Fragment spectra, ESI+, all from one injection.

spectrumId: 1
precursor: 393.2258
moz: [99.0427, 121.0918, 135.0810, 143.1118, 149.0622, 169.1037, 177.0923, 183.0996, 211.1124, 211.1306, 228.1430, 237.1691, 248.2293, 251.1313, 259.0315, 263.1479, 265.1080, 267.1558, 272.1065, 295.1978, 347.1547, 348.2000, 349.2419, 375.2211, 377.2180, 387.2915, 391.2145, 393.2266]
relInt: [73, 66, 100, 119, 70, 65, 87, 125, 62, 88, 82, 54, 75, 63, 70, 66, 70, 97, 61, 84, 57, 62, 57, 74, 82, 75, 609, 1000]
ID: Ion formula probably C20H34NaO6+. This scan alone may not settle the call. It comes off at 228 s.

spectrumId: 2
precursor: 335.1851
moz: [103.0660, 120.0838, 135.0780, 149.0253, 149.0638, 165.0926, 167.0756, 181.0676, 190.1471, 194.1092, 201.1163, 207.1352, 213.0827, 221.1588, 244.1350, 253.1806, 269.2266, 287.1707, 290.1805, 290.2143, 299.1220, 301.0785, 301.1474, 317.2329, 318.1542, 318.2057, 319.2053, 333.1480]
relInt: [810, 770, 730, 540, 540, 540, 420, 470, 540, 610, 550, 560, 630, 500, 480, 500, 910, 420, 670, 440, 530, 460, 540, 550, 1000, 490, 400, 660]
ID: Ion formula probably C17H28NaO5+. This scan alone may not settle the call. Some main peaks are unassigned, so the spectrum may be mixed. It comes off at 229 s.

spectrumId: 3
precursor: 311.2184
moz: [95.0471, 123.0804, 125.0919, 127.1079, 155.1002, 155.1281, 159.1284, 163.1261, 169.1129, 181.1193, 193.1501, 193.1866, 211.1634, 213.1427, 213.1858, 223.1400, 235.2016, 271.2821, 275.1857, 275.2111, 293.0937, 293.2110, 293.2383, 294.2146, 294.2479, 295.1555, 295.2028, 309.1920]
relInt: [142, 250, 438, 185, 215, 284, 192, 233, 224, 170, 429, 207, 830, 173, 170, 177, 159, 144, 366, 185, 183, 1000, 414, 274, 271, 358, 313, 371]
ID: Ion formula C18H31O4+; adduct and structure open. This scan alone may not settle the call. Some main peaks are unassigned, so the spectrum may be mixed. It comes off at 231 s.

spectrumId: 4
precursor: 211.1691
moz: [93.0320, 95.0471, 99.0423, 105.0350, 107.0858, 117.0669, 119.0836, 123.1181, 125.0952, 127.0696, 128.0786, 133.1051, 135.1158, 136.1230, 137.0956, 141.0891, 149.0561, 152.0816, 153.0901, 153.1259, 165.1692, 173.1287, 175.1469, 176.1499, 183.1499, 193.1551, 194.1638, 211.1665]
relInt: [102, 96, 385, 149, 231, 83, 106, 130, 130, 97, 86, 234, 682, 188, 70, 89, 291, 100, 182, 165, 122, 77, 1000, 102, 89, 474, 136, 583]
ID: Losses from the precursor: 2 H2O to 175.1469. Fragments with one fitting formula: 107.0858 C8H11+. No formula scored well. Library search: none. It comes off at 235 s.

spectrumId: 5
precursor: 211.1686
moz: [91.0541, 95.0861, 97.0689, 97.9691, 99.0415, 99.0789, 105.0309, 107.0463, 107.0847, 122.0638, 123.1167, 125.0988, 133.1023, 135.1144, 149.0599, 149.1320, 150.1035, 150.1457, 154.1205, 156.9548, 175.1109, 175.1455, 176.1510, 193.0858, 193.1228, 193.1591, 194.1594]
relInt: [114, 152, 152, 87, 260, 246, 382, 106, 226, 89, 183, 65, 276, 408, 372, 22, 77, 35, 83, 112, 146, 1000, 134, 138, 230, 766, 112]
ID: Ion formula C13H23O2+; adduct and structure open. This scan alone may not settle the call. It comes off at 236 s.

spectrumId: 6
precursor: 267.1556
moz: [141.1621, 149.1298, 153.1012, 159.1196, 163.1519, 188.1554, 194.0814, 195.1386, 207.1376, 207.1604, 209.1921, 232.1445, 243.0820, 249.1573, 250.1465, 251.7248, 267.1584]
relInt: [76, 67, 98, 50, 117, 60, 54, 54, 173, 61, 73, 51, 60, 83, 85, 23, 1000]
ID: Ion formula probably C13H24NaO4+. This scan alone may not settle the call. It comes off at 237 s.

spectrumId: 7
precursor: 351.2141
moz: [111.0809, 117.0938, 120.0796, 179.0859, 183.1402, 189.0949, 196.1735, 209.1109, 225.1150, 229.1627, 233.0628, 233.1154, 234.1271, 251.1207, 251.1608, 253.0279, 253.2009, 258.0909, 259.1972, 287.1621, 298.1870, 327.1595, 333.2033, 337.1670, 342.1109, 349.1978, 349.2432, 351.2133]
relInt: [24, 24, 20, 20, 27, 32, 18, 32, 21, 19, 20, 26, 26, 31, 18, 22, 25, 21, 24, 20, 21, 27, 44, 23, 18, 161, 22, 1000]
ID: Losses from the precursor: H2O to 333.2033. No formula scored well. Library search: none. It comes off at 237 s.

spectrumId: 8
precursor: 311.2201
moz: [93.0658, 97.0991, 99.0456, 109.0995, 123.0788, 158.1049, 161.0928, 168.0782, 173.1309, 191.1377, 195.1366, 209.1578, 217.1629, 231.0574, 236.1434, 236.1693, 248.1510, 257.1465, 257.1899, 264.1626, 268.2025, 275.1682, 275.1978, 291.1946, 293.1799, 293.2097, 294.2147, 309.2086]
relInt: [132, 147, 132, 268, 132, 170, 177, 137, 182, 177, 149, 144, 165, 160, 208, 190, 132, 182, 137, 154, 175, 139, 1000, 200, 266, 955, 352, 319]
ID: Ion C18H31O4+, likely [M+H]+ of C18H30O4; structure open. Some main peaks are unassigned, so the spectrum may be mixed. It comes off at 239 s.

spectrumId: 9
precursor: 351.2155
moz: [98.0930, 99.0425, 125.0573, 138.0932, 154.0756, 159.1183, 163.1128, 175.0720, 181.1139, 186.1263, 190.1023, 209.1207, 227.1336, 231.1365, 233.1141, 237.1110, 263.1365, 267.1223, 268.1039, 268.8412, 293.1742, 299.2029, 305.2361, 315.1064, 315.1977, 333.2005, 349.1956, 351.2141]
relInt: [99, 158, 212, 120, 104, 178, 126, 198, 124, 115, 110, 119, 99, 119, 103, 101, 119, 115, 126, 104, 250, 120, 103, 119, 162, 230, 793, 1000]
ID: Ion C20H31O5+, likely [M+H]+ of C20H30O5; structure open. It comes off at 240 s.

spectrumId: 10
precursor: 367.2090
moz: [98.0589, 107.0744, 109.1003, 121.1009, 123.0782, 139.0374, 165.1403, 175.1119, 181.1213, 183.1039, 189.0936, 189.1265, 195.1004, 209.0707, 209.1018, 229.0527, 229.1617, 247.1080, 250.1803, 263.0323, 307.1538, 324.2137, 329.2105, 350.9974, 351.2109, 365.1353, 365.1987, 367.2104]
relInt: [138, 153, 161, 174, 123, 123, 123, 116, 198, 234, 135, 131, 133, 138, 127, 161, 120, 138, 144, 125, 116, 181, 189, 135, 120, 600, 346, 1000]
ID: Ion formula probably C20H31O6+. This scan alone may not settle the call. Some main peaks are unassigned, so the spectrum may be mixed. It comes off at 241 s.

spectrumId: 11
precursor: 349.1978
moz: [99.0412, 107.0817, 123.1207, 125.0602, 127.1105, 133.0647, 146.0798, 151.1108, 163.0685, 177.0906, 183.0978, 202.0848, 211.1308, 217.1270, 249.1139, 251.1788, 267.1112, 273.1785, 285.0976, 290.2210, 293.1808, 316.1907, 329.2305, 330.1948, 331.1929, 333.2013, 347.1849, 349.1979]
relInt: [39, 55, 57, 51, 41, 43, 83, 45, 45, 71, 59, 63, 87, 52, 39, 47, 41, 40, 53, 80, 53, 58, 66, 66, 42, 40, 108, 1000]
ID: Ion formula probably C20H29O5+. This scan alone may not settle the call. It comes off at 242 s.

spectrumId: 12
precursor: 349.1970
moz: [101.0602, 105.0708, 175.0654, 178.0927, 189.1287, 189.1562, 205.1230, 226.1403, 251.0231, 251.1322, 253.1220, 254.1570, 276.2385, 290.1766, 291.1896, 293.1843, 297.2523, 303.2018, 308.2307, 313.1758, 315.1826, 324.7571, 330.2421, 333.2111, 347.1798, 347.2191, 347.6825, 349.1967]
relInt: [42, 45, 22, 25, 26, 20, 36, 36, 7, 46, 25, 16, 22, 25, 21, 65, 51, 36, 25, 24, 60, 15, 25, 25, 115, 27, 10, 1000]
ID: Ion formula probably C18H30NaO5+. This scan alone may not settle the call. It comes off at 246 s.

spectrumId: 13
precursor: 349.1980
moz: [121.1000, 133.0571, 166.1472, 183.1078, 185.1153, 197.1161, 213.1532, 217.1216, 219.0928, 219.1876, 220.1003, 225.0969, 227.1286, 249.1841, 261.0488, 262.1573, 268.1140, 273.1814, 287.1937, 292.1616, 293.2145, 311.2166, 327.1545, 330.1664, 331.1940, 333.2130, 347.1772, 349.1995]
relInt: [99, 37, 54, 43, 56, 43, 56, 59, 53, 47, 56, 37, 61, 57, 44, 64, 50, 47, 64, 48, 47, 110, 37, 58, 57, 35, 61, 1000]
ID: Ion formula probably C20H29O5+. This scan alone may not settle the call. It comes off at 247 s.

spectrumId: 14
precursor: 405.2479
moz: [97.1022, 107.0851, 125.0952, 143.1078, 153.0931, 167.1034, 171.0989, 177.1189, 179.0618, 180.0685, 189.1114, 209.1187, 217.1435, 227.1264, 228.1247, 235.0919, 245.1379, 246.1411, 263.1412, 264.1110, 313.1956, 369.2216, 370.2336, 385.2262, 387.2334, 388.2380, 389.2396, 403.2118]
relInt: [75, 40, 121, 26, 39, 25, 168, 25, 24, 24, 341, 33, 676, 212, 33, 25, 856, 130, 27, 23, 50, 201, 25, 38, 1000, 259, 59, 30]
assignment: ["C7H13+", "C8H11+", "C8H13O+", null, null, null, null, null, null, null, "C9H17O4+", null, "C11H21O4+", "C12H19O4+", null, null, "C12H21O5+", null, null, null, null, null, null, null, null, null, null, null]
ID: Ion formula C20H37O8+; adduct and structure open. This scan alone may not settle the call. It comes off at 248 s.

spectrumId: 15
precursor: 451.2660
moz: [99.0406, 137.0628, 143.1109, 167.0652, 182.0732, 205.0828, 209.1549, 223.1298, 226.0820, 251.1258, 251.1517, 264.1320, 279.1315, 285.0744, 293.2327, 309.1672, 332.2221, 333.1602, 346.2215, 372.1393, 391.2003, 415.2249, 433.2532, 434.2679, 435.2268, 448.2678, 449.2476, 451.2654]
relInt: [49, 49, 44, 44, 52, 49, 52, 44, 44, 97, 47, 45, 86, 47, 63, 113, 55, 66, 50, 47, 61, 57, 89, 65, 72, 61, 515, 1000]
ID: Losses from the precursor: H2O to 433.2532. No formula scored well. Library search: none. It comes off at 250 s.

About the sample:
Organism or sample type: Homo sapiens
Mass spectrometer: maXis
Preparation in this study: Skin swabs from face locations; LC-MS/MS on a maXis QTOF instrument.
This injection: material: facial skin swab; time: day 1, 8 hours after first use; treatment: Colgate facial cleanser
Dataset: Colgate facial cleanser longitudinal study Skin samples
Tags: Facial cleanser, skin, temporal
